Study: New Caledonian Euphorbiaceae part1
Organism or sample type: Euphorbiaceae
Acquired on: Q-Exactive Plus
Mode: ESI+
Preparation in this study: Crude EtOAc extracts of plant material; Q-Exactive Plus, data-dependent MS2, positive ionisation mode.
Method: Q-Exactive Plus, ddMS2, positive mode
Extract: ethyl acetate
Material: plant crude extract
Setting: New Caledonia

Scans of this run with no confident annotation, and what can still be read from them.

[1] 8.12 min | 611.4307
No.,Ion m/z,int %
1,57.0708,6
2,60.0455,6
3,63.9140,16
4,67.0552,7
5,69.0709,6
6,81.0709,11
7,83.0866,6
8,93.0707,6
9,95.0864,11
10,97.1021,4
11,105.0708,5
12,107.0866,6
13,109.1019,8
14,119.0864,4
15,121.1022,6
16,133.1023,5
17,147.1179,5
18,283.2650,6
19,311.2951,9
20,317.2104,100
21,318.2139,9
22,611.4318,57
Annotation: By mass alone: 109.1019 C8H13+, 95.0864 C7H11+, 93.0707 C7H9+. No formula scored well. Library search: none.

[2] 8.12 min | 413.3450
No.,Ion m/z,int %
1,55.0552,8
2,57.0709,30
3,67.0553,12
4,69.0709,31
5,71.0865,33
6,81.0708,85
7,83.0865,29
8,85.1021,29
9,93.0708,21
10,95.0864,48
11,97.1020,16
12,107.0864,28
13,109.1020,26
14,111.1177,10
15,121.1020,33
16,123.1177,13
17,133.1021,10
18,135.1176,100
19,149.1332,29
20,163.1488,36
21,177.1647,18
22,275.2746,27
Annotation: By mass alone: 163.1488 C12H19+, 149.1332 C11H17+, 111.1177 C8H15+, 109.1020 C8H13+, 107.0864 C8H11+, 97.1020 C7H13+, 95.0864 C7H11+, 93.0708 C7H9+, 85.1021 C6H13+, 83.0865 C6H11+, 81.0708 C6H9+. No formula scored well. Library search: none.

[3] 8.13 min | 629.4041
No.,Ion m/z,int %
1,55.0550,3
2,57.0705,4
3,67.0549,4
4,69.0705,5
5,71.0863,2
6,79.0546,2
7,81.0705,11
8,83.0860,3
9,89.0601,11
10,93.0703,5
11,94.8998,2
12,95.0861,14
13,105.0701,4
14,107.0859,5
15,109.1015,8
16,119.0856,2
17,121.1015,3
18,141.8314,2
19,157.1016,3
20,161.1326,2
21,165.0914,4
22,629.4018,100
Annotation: By mass alone: 161.1326 C12H17+, 157.1016 C12H13+, 119.0856 C9H11+, 109.1015 C8H13+, 107.0859 C8H11+, 105.0701 C8H9+, 95.0861 C7H11+, 93.0703 C7H9+, 89.0601 C4H9O2+, 83.0860 C6H11+, 81.0705 C6H9+, 79.0546 C6H7+, 71.0863 C5H11+, 69.0705 C5H9+, 67.0549 C5H7+, 57.0705 C4H9+, 55.0550 C4H7+. No formula scored well. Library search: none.

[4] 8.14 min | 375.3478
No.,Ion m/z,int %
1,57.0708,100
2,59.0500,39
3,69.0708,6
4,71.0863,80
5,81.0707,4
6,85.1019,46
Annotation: By mass alone: 85.1019 C6H13+, 71.0863 C5H11+, 69.0708 C5H9+, 59.0500 C3H7O+, 57.0708 C4H9+. No formula scored well. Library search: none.

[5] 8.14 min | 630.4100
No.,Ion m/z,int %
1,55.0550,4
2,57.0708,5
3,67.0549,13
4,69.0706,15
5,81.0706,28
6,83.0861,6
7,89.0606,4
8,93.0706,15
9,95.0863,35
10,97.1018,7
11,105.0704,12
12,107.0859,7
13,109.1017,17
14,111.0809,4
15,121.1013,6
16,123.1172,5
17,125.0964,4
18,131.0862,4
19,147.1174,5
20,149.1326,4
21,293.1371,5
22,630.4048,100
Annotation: By mass alone: 149.1326 C11H17+, 147.1174 C11H15+, 131.0862 C10H11+, 125.0964 C8H13O+, 111.0809 C7H11O+, 109.1017 C8H13+, 107.0859 C8H11+, 105.0704 C8H9+, 97.1018 C7H13+, 95.0863 C7H11+, 93.0706 C7H9+, 89.0606 C4H9O2+, 83.0861 C6H11+, 81.0706 C6H9+, 69.0706 C5H9+, 67.0549 C5H7+, 57.0708 C4H9+, 55.0550 C4H7+. No formula scored well. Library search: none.

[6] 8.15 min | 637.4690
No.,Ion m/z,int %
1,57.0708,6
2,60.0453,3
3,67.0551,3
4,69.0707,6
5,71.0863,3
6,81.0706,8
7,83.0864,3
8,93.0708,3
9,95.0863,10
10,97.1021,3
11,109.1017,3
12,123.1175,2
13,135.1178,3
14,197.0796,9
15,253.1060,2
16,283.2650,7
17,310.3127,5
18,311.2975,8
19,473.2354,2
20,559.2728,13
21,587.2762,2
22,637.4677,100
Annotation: By mass alone: 109.1017 C8H13+, 97.1021 C7H13+, 95.0863 C7H11+, 93.0708 C7H9+, 83.0864 C6H11+, 81.0706 C6H9+, 71.0863 C5H11+, 69.0707 C5H9+, 67.0551 C5H7+, 60.0453 C2H6NO+, 57.0708 C4H9+. No formula scored well. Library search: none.

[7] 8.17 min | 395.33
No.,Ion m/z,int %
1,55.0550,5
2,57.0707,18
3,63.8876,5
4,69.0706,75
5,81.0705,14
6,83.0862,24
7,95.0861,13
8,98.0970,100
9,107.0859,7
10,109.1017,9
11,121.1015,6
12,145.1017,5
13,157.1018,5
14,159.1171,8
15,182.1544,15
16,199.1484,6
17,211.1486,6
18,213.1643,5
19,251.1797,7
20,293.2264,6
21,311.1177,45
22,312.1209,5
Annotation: By mass alone: 159.1171 C12H15+, 145.1017 C11H13+, 109.1017 C8H13+, 107.0859 C8H11+, 98.0970 C6H12N+, 95.0861 C7H11+, 83.0862 C6H11+, 81.0705 C6H9+, 69.0706 C5H9+, 57.0707 C4H9+. No formula scored well. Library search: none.

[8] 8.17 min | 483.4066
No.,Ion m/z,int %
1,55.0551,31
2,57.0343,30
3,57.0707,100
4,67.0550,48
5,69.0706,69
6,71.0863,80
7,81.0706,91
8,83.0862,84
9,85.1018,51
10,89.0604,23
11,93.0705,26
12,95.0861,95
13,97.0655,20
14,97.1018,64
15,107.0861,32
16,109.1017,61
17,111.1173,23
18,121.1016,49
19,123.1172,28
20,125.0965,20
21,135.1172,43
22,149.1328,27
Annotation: By mass alone: 149.1328 C11H17+, 125.0965 C8H13O+, 111.1173 C8H15+, 109.1017 C8H13+, 107.0861 C8H11+, 97.1018 C7H13+, 97.0655 C6H9O+, 95.0861 C7H11+, 93.0705 C7H9+, 89.0604 C4H9O2+, 85.1018 C6H13+, 83.0862 C6H11+, 81.0706 C6H9+, 71.0863 C5H11+, 69.0706 C5H9+, 67.0550 C5H7+, 57.0707 C4H9+, 57.0343 C3H5O+, 55.0551 C4H7+. No formula scored well. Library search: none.

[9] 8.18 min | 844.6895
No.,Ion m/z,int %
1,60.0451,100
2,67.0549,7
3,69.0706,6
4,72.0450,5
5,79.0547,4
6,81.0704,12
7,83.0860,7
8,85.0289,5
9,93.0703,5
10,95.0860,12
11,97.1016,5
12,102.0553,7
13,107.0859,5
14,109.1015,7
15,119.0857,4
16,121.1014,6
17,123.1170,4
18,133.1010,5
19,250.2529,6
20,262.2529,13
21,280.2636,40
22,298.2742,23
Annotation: By mass alone: 109.1015 C8H13+, 102.0553 C4H8NO2+, 97.1016 C7H13+, 95.0860 C7H11+, 93.0703 C7H9+, 83.0860 C6H11+, 81.0704 C6H9+, 72.0450 C3H6NO+, 69.0706 C5H9+, 67.0549 C5H7+, 60.0451 C2H6NO+. No formula scored well. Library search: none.

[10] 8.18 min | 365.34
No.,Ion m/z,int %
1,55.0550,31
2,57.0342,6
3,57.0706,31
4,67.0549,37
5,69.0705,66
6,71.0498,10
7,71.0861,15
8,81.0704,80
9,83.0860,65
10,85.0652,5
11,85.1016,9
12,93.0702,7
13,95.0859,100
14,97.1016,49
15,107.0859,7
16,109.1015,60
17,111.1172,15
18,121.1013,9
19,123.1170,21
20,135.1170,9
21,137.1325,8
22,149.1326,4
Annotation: By mass alone: 137.1325 C10H17+, 111.1172 C8H15+, 109.1015 C8H13+, 107.0859 C8H11+, 97.1016 C7H13+, 95.0859 C7H11+, 93.0702 C7H9+, 85.1016 C6H13+, 83.0860 C6H11+, 81.0704 C6H9+, 71.0861 C5H11+, 71.0498 C4H7O+, 69.0705 C5H9+, 67.0549 C5H7+, 57.0706 C4H9+, 57.0342 C3H5O+, 55.0550 C4H7+. No formula scored well. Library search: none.

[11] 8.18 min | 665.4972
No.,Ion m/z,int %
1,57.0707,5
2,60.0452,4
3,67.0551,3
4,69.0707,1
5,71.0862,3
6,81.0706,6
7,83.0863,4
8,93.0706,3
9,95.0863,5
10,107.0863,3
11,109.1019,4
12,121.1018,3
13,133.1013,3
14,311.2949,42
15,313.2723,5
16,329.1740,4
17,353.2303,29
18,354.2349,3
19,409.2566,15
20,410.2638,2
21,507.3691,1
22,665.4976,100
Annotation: By mass alone: 109.1019 C8H13+, 107.0863 C8H11+, 95.0863 C7H11+, 93.0706 C7H9+, 83.0863 C6H11+, 81.0706 C6H9+, 71.0862 C5H11+, 67.0551 C5H7+, 60.0452 C2H6NO+, 57.0707 C4H9+. No formula scored well. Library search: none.

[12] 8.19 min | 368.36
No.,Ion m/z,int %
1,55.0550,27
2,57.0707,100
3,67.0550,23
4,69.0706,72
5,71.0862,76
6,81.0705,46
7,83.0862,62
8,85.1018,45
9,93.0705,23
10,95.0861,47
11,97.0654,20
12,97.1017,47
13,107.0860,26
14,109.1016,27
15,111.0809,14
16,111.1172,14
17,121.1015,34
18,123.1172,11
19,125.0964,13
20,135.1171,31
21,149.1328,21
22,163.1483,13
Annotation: By mass alone: 163.1483 C12H19+, 149.1328 C11H17+, 125.0964 C8H13O+, 111.1172 C8H15+, 111.0809 C7H11O+, 109.1016 C8H13+, 107.0860 C8H11+, 97.1017 C7H13+, 97.0654 C6H9O+, 95.0861 C7H11+, 93.0705 C7H9+, 85.1018 C6H13+, 83.0862 C6H11+, 81.0705 C6H9+, 71.0862 C5H11+, 69.0706 C5H9+, 67.0550 C5H7+, 57.0707 C4H9+, 55.0550 C4H7+. No formula scored well. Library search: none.

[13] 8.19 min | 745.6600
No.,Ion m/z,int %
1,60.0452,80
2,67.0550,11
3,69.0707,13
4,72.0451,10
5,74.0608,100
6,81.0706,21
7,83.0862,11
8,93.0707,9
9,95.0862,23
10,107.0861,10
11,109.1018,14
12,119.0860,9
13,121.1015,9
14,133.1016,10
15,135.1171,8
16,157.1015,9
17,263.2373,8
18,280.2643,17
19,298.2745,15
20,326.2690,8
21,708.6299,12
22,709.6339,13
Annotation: By mass alone: 157.1015 C12H13+, 119.0860 C9H11+, 109.1018 C8H13+, 107.0861 C8H11+, 95.0862 C7H11+, 93.0707 C7H9+, 83.0862 C6H11+, 81.0706 C6H9+, 74.0608 C3H8NO+, 72.0451 C3H6NO+, 69.0707 C5H9+, 67.0550 C5H7+, 60.0452 C2H6NO+. No formula scored well. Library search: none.

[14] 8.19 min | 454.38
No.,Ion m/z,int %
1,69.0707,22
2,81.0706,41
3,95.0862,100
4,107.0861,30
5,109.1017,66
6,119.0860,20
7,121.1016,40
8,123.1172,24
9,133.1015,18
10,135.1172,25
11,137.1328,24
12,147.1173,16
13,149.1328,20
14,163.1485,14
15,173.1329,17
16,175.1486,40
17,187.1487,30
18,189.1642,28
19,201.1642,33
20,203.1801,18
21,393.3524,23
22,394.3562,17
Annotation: By mass alone: 173.1329 C13H17+, 163.1485 C12H19+, 149.1328 C11H17+, 147.1173 C11H15+, 137.1328 C10H17+, 119.0860 C9H11+, 109.1017 C8H13+, 107.0861 C8H11+, 95.0862 C7H11+, 81.0706 C6H9+, 69.0707 C5H9+. No formula scored well. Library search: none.

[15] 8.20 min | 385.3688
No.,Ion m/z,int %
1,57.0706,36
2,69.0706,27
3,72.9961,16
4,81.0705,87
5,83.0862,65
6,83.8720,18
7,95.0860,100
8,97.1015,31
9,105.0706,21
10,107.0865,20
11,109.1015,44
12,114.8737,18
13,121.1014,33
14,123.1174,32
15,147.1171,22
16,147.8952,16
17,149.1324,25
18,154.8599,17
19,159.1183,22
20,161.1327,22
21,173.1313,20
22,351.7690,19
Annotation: By mass alone: 161.1327 C12H17+, 149.1324 C11H17+, 147.1171 C11H15+, 109.1015 C8H13+, 105.0706 C8H9+, 97.1015 C7H13+, 95.0860 C7H11+, 83.0862 C6H11+, 81.0705 C6H9+, 69.0706 C5H9+, 57.0706 C4H9+. No formula scored well. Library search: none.

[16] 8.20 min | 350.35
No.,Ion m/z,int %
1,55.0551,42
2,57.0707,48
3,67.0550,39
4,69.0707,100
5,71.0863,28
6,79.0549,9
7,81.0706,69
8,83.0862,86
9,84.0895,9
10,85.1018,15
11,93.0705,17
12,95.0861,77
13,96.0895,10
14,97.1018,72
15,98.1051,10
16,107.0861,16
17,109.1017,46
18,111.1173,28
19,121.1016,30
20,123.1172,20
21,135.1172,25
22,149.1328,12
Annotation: A weak lead: FA 24:1, C24H46O2, [M+H-H2O]+. What was isolated is the M+1 isotope of that ion. Estimated probability 0.65.

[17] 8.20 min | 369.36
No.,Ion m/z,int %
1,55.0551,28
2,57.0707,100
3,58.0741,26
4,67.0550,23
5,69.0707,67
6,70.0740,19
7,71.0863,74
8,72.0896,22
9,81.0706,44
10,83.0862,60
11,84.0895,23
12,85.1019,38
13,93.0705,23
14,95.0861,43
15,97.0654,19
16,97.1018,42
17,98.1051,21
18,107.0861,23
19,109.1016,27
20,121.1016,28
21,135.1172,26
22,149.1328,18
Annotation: By mass alone: 149.1328 C11H17+, 109.1016 C8H13+, 107.0861 C8H11+, 97.1018 C7H13+, 97.0654 C6H9O+, 95.0861 C7H11+, 93.0705 C7H9+, 85.1019 C6H13+, 83.0862 C6H11+, 81.0706 C6H9+, 71.0863 C5H11+, 69.0707 C5H9+, 67.0550 C5H7+, 57.0707 C4H9+, 55.0551 C4H7+. No formula scored well. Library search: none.

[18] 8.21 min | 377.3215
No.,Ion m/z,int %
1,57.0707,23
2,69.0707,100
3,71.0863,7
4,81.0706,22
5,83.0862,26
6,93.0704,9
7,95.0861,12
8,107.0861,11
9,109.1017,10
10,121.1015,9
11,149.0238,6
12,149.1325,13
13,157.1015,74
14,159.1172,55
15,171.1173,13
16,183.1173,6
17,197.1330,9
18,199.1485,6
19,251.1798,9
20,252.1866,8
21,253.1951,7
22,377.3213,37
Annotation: By mass alone: 171.1173 C13H15+, 159.1172 C12H15+, 157.1015 C12H13+, 149.1325 C11H17+, 109.1017 C8H13+, 107.0861 C8H11+, 95.0861 C7H11+, 93.0704 C7H9+, 83.0862 C6H11+, 81.0706 C6H9+, 71.0863 C5H11+, 69.0707 C5H9+, 57.0707 C4H9+. No formula scored well. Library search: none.

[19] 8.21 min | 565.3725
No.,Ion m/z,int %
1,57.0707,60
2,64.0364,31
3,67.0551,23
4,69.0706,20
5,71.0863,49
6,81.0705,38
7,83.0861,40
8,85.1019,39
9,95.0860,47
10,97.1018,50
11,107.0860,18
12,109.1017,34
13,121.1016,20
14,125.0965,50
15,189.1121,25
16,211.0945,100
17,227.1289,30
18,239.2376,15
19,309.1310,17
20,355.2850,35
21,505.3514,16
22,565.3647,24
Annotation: By mass alone: 125.0965 C8H13O+, 109.1017 C8H13+, 107.0860 C8H11+, 97.1018 C7H13+, 95.0860 C7H11+, 85.1019 C6H13+, 83.0861 C6H11+, 81.0705 C6H9+, 71.0863 C5H11+, 69.0706 C5H9+, 67.0551 C5H7+, 57.0707 C4H9+. No formula scored well. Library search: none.

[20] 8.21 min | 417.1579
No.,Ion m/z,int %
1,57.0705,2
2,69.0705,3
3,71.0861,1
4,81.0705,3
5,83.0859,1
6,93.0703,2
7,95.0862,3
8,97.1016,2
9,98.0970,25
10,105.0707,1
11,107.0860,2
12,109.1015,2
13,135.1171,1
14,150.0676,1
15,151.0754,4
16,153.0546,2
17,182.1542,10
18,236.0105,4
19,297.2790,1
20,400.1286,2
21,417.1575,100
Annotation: By mass alone: 109.1015 C8H13+, 107.0860 C8H11+, 98.0970 C6H12N+, 97.1016 C7H13+, 95.0862 C7H11+, 93.0703 C7H9+, 81.0705 C6H9+, 69.0705 C5H9+, 57.0705 C4H9+. No formula scored well. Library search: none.

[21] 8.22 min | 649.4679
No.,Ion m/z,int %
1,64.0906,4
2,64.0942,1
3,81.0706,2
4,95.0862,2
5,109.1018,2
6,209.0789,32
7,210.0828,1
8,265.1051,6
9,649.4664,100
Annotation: By mass alone: 109.1018 C8H13+, 95.0862 C7H11+, 81.0706 C6H9+. No formula scored well. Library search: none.

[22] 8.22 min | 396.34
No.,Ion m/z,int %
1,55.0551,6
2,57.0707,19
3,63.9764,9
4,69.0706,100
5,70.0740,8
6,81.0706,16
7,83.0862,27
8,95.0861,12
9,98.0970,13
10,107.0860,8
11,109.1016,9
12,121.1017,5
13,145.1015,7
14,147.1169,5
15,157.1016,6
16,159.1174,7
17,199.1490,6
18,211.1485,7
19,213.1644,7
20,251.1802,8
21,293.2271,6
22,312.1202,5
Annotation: By mass alone: 159.1174 C12H15+, 157.1016 C12H13+, 147.1169 C11H15+, 145.1015 C11H13+, 109.1016 C8H13+, 107.0860 C8H11+, 98.0970 C6H12N+, 95.0861 C7H11+, 83.0862 C6H11+, 81.0706 C6H9+, 69.0706 C5H9+, 57.0707 C4H9+, 55.0551 C4H7+. No formula scored well. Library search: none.
